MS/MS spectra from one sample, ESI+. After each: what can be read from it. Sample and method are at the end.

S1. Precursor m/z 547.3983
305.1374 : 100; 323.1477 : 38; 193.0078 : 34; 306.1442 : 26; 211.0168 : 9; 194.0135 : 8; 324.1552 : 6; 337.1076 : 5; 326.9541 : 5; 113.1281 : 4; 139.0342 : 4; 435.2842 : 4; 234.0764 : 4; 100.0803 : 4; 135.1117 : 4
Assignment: Tentatively Tris(2-ethylhexyl)trimellitate, CCCCC(CC)COC(=O)c1ccc(C(=O)OCC(CC)CCCC)c(C(=O)OCC(CC)CCCC)c1 or a related isomer (C33H54O6, [M+H]+). This scan alone may not settle the call. RT = 431 s.
Fragment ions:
323.1477 C17H23O6+
305.1374 C17H21O5+
Chance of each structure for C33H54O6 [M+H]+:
Tris(2-ethylhexyl)trimellitate, CCCCC(CC)COC(=O)c1ccc(C(=O)OCC(CC)CCCC)c(C(=O)OCC(CC)CCCC)c1: 37%
trioctyl benzene-1,2,4-tricarboxylate, CCCCCCCCOC(=O)c1ccc(C(=O)OCCCCCCCC)c(C(=O)OCCCCCCCC)c1: 19%
trioctan-2-yl benzene-1,2,4-tricarboxylate, CCCCCCC(C)OC(=O)c1ccc(C(=O)OC(C)CCCCCC)c(C(=O)OC(C)CCCCCC)c1: 4%
tris(2-methylheptyl) benzene-1,2,4-tricarboxylate, CCCCCC(C)COC(=O)c1ccc(C(=O)OCC(C)CCCCC)c(C(=O)OCC(C)CCCCC)c1: 3%
something else: 37%

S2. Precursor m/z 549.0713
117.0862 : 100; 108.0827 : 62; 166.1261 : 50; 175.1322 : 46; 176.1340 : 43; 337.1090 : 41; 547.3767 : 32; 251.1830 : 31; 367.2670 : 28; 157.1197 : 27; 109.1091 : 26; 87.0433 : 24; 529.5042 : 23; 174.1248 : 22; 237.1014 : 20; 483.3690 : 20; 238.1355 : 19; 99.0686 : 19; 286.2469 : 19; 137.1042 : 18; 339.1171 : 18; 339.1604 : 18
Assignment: Fragments with one fitting formula: 87.0433 C4H7O2+. No formula scored well. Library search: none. RT = 391 s

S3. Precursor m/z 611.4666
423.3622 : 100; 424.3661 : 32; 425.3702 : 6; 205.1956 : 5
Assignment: Ion C39H63O5+, likely [M+H]+ of C39H62O5; structure open. RT = 373 s.
Fragment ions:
423.3622 C30H47O+
205.1956 C15H25+

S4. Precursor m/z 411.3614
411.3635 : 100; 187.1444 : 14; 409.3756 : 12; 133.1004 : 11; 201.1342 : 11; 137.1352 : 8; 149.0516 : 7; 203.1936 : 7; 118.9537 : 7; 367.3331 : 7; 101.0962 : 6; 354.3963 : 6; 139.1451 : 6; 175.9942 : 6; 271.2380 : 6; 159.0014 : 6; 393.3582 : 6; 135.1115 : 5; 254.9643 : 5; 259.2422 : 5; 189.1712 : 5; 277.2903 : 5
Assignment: Best ion formula, uncertain: C29H47O+. This scan alone may not settle the call. RT = 395 s

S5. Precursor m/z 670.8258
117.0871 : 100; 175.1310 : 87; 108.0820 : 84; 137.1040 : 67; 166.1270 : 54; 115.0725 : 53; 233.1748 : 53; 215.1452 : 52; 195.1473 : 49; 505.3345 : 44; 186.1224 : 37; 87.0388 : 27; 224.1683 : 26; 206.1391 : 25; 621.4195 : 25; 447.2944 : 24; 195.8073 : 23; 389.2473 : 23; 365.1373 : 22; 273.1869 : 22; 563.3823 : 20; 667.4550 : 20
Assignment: Fragments with one fitting formula: 108.0820 C7H10N+. No formula scored well. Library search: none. RT = 377 s

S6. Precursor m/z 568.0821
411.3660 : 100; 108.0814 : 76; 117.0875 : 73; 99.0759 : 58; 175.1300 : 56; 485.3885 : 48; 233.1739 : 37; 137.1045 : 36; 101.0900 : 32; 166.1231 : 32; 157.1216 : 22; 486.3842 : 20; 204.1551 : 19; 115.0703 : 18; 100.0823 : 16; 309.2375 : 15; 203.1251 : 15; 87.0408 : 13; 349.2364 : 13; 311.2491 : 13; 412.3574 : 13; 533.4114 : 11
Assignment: Fragments with one fitting formula: 108.0814 C7H10N+. No formula scored well. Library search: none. RT = 404 s

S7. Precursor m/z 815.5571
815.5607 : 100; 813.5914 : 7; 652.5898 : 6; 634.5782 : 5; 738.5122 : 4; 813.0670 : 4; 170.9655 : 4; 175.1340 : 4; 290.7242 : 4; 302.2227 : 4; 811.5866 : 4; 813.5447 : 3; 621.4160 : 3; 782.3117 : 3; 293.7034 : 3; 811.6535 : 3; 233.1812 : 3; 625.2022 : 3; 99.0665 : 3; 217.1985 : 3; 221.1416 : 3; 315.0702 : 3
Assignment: The ion is C46H81NaO8P+. This ion alone may not settle the call. RT = 379 s

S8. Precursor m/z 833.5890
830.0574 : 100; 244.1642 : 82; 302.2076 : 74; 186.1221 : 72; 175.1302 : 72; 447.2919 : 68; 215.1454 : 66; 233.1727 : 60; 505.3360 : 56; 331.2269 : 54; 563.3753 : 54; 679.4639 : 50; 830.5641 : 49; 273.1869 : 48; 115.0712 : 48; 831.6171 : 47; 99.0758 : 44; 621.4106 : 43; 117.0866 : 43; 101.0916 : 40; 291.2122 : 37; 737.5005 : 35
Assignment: Best ion formula, uncertain: C48H83NO8P+. The selected precursor is its M+1 isotope peak. RT = 390 s

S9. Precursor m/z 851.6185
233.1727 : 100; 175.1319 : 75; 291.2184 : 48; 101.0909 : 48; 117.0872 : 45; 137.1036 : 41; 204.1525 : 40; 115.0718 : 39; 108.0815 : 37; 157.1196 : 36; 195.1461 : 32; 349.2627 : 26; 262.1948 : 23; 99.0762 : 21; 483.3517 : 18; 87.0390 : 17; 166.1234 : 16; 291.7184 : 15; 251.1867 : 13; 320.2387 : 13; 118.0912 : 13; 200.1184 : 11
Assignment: Fragments with one fitting formula: 166.1234 C10H16NO+, 108.0815 C7H10N+. No formula scored well. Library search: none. RT = 402 s

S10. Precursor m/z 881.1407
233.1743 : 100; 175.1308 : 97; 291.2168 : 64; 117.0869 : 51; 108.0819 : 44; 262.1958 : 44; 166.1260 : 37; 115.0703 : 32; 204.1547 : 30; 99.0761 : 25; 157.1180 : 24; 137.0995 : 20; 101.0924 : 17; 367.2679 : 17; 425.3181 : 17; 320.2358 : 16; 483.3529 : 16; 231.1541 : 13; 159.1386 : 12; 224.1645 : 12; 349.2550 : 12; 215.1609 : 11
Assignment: Fragments with one fitting formula: 159.1386 C9H19O2+, 108.0819 C7H10N+. No formula scored well. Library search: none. RT = 419 s

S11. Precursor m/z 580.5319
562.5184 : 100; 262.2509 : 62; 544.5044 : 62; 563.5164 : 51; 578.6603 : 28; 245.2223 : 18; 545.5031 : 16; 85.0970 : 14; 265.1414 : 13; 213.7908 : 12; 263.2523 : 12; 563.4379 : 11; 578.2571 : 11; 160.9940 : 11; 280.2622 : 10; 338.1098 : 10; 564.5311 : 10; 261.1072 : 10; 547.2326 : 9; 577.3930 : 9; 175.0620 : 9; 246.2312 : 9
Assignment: Best ion formula, uncertain: C36H70NO4+. RT = 424 s.
Fragment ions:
562.5184 C36H68NO3+ (H2O lost)
544.5044 C36H66NO2+ (2 H2O lost)
280.2622 C18H34NO+
262.2509 C18H32N+

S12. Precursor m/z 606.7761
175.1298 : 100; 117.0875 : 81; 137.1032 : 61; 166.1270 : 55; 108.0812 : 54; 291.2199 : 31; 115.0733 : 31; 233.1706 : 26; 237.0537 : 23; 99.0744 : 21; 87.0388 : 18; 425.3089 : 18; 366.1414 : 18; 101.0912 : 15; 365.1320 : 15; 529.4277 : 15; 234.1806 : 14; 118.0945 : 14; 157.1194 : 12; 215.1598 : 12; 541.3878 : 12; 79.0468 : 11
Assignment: Fragments with one fitting formula: 108.0812 C7H10N+. No formula scored well. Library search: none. RT = 427 s

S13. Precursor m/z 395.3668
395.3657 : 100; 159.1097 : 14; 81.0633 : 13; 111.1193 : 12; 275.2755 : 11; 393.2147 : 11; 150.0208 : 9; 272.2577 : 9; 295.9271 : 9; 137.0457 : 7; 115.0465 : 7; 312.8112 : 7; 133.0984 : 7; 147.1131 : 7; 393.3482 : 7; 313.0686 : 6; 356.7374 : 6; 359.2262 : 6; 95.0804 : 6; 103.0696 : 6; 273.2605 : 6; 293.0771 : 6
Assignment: Best ion formula, uncertain: C29H47+. This scan alone may not settle the call. RT = 402 s

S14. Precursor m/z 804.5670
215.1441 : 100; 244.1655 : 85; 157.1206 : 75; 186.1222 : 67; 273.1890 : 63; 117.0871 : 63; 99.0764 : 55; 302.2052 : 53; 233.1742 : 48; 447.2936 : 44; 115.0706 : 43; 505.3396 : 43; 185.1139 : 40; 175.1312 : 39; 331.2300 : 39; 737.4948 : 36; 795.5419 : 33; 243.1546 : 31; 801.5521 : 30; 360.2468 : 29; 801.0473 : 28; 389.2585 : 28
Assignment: Best ion formula, uncertain: C45H79N3O7P+. This ion alone may not settle the call. RT = 380 s.
Fragment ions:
737.4948 C44H70N2O5P+ (CH9NO2 lost)
447.2936 C22H44N2O5P+
302.2052 C14H28N3O4+
244.1655 C11H22N3O3+
215.1441 C15H19O+
186.1222 C8H16N3O2+
175.1312 C9H19O3+
157.1206 C9H17O2+

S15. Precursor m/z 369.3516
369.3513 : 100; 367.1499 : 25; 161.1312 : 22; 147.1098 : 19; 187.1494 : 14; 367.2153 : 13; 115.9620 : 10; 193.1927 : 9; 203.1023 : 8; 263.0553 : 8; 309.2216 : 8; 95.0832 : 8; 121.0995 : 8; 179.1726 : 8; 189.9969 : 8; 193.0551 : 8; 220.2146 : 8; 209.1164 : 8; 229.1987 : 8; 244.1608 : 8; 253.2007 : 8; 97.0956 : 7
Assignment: The ion is C27H45+. This scan alone may not settle the call. RT = 418 s

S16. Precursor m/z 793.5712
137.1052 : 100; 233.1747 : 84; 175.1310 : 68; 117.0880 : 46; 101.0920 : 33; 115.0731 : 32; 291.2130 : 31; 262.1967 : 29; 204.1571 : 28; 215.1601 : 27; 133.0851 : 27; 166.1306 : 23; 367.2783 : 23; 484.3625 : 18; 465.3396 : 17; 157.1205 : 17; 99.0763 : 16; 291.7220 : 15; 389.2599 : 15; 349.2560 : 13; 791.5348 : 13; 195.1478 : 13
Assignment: The ion is C44H83NaO8P+. This ion alone may not settle the call. RT = 379 s

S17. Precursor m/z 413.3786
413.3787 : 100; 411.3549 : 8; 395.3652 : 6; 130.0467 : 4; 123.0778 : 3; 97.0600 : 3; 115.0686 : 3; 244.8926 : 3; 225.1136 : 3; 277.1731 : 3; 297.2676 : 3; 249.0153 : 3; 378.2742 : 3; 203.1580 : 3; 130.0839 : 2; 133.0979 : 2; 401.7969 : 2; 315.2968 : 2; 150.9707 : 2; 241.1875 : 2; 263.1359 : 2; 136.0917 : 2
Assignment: Best ion formula, uncertain: C29H49O+. This scan alone may not settle the call. RT = 434 s

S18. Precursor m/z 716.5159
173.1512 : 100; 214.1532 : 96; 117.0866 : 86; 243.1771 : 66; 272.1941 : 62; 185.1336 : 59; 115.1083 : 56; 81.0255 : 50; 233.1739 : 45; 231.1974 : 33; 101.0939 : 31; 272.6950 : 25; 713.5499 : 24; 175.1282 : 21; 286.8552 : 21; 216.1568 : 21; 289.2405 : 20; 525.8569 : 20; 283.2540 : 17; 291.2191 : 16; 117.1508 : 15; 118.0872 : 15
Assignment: Best ion formula, uncertain: C35H74NO13+. The call may need more than this one scan. RT = 417 s

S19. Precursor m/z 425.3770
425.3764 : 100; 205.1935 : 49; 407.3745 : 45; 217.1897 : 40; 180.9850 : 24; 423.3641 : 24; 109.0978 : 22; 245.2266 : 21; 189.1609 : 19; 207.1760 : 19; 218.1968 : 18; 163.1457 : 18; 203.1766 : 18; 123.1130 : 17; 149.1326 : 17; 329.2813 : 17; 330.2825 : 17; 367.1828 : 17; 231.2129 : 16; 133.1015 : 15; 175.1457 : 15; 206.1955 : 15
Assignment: Best ion formula, uncertain: C30H49O+. RT = 404 s

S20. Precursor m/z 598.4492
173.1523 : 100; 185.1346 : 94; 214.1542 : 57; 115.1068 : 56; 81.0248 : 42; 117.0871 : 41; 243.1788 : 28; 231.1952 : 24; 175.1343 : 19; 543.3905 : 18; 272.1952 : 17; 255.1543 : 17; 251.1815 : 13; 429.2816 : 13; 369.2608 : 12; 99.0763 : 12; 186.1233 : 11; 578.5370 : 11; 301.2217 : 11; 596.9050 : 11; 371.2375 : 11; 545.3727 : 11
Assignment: Best ion formula, uncertain: C30H64NO10+. This scan alone may not settle the call. Some main peaks are unassigned, so the spectrum may be mixed. RT = 377 s

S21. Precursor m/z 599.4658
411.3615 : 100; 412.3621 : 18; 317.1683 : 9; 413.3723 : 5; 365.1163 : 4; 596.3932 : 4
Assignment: Ion C38H63O5+, likely [M+H]+ of C38H62O5; structure open. This scan alone may not settle the call. RT = 395 s.
Fragment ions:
413.3723 C29H49O+
411.3615 C29H47O+
Chance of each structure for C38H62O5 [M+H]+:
CCC(CCC(C)C1CCC2C3C(=O)C=C4CC(OC(=O)CCCCCCCC(=O)O)CCC4(C)C3CCC12C)C(C)C (in silico): 13%
something else: 87%

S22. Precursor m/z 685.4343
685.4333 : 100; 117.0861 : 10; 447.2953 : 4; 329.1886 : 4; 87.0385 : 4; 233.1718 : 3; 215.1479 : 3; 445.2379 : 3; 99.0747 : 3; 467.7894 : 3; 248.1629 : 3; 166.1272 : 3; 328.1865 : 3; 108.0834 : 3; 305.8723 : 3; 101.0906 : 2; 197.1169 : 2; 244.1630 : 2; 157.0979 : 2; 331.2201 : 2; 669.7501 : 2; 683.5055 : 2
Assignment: The ion is C42H63NaO4P+. This ion alone may not settle the call. RT = 386 s

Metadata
Organism or sample type: Homo sapiens
Instrument: maXis
Material: skin
Clinical group: healthy
Project: DrugMetabolism
